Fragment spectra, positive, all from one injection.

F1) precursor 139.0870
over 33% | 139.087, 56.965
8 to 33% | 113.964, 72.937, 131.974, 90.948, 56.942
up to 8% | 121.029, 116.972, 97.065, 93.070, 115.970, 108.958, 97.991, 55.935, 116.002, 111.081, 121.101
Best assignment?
Tentative composition C7H11N2O+. May be an in-source fragment. Retention 588 s.

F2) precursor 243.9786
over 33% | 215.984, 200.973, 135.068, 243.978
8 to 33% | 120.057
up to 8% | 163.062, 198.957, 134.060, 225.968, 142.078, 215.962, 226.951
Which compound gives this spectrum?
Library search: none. Formula: undetermined. Mass differences fit CO to 215.984, HNCO to 200.973. Retention 591 s.

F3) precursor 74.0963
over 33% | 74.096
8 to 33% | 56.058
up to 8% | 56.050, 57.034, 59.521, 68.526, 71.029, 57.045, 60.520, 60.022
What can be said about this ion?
Tentative composition C4H12N+. Retention 545 s.

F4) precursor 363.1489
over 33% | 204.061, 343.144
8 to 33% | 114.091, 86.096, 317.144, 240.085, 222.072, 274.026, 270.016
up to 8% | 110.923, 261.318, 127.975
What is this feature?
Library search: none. Formula: undetermined. Mass differences fit CH2O2 to 317.144. Small ions: 114.091 C6H12NO+, 86.096 C5H12N+. Possible markers: 86.096 (leucine or isoleucine immonium). Retention 584 s.

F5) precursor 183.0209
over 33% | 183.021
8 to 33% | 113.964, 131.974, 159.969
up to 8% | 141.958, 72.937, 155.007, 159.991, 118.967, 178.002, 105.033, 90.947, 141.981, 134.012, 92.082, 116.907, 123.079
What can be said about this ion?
Reads as inorganic or metal-containing ion. Retention 573 s.

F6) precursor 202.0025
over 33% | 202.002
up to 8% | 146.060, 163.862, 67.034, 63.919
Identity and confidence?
Tentative composition C9H6ClNNaO+. Retention 570 s.

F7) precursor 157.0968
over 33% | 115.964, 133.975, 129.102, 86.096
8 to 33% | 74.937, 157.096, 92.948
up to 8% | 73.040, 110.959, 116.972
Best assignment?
Likely formula C7H12N2O2 ([M+H]+, ion C7H13N2O2+). Some main peaks are unassigned, so the spectrum may be mixed. Retention 595 s.

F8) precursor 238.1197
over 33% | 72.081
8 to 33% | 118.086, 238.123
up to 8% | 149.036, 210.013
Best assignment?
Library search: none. Ranked ion formulas (unconfirmed): C9H21NO4P+ (68% of fragment height). If right, neutral C9H20NO4P, [M+H]+. Under C9H21NO4P+: fragment formulas: 149.036 C5H10O3P+, 72.081 C4H10N+. Retention 562 s.

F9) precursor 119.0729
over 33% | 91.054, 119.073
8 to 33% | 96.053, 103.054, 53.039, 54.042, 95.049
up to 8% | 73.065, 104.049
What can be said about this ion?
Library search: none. Formula: undetermined. Small ions: 104.049 C7H6N+, 103.054 C8H7+, 91.054 C7H7+, 53.039 C4H5+. Possible markers: 91.054 (benzyl or tropylium). Retention 614 s.

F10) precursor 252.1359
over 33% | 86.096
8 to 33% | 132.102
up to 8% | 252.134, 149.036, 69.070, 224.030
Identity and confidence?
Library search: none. Ranked ion formulas (unconfirmed): C10H23NO4P+ (68% of fragment height). Small ions: 132.102 C6H14NO2+, 86.096 C5H12N+. Possible markers: 86.096 (leucine or isoleucine immonium). Retention 604 s.

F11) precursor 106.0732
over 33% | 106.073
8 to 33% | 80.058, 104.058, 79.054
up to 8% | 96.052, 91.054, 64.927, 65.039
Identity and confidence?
Tentative composition C8H9+. The selected precursor is its M+1 isotope peak. Retention 615 s.

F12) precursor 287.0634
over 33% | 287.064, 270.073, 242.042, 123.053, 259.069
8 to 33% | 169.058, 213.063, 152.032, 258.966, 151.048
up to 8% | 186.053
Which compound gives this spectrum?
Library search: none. Formula: undetermined. Mass differences fit CO to 259.069, CH3NO to 242.042, C2H2O3 to 213.063. Retention 558 s.

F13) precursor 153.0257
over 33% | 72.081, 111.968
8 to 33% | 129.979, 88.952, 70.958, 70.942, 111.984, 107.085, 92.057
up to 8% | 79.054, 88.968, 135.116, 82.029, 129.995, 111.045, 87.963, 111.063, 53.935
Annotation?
Reads as inorganic or metal-containing ion. Retention 552 s.

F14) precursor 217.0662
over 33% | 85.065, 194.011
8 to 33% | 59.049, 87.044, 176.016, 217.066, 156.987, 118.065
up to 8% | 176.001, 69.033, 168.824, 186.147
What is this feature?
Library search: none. Formula: undetermined. Small ions: 85.065 C5H9O+, 59.049 C3H7O+. Retention 613 s.

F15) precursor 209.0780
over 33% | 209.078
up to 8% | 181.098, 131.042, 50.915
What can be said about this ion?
The ion is C9H14NaO4+. This ion alone may not settle the call. Retention 597 s.

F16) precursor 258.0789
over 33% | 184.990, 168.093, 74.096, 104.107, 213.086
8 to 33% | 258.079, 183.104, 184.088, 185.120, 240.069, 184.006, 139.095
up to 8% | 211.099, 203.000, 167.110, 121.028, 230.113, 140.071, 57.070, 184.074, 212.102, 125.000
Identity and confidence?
Likely formula C11H15NO4S ([M+H]+, ion C11H16NO4S+). Retention 593 s.

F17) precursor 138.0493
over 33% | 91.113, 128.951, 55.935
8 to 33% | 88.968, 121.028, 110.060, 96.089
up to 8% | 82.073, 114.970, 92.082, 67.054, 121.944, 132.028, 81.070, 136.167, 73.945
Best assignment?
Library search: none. Formula: undetermined. Small ions: 67.054 C5H7+. Retention 584 s.

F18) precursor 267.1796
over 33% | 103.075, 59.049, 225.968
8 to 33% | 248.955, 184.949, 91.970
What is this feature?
[M+H]+ of C12H26O6; best candidate, uncertain: 2,5,8,11,14,17-Hexaoxaoctadecane, COCCOCCOCCOCCOCCOC. Likely class: Organooxygen compounds. Retention 609 s.
Candidates for C12H26O6 [M+H]+, with the chance of each: 2,5,8,11,14,17-Hexaoxaoctadecane, COCCOCCOCCOCCOCCOC (59%); none of these (41%)
Peak formulas, by exact mass: 59.049 = C3H7O+; 103.075 = C5H11O2+

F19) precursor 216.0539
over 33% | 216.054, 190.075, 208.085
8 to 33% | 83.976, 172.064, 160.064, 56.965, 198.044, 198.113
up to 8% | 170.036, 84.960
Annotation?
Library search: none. Formula: undetermined. Mass differences fit H2O to 198.044, CO2 to 172.064. Retention 586 s.

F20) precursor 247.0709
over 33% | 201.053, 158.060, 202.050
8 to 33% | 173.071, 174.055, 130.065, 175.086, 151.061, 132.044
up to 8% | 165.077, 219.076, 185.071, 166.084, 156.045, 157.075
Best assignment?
Likely formula C12H10N2O4 ([M+H]+, ion C12H11N2O4+). Retention 593 s.
Candidates for C12H10N2O4 [M+H]+, with the chance of each: O=C1NC2(C(=O)O)CCC(=O)N2c2ccccc21 (15%); none of these (85%)
Peak formulas, by exact mass: 130.065 = C9H8N+; 132.044 = C8H6NO+; 158.060 = C10H8NO+ loss of C2H3NO3; 173.071 = C10H9N2O+ loss of C2H2O3; 174.055 = C10H8NO2+ loss of C2H3NO2; 175.086 = C10H11N2O+ loss of C2O3; 185.071 = C11H9N2O+ loss of CH2O3; 202.050 = C11H8NO3+ loss of CH3NO; 219.076 = C11H11N2O3+ loss of CO

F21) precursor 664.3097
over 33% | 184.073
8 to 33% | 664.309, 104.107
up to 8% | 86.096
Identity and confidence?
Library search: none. Ranked ion formulas (unconfirmed): C37H46NO10+ (90% of fragment height). If right, neutral C37H45NO10, [M+H]+. Under C37H46NO10+: fragment formulas: 104.107 C5H14NO+, 86.096 C5H12N+. Retention 614 s.

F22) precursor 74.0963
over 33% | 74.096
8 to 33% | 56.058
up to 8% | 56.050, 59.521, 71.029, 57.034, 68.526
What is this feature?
Tentative composition C4H12N+. Retention 589 s.

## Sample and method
Species: Homo sapiens
Sample metadata: material: serum (reference material SRM 971); method: LC-MS/MS positive, data-dependent MS2 setting IE2
Data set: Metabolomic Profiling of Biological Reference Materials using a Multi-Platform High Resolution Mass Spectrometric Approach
